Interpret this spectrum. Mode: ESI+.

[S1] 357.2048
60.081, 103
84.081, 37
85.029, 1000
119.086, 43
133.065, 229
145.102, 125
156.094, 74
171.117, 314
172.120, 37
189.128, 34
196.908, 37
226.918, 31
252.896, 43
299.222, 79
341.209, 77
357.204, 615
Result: Tentative composition C20H30NaO4+. RT 4.7 min.
Assigned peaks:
  85.029 = C4H5O2+
  119.086 = C9H11+
  133.065 = C9H9O+
  145.102 = C11H13+
  171.117 = C13H15+
  357.204 = C20H30NaO4+ precursor

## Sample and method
Species: Mus musculus
MS platform: Q Exactive
Study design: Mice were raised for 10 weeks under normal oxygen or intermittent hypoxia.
Run details: material: pulmonary artery
Dataset: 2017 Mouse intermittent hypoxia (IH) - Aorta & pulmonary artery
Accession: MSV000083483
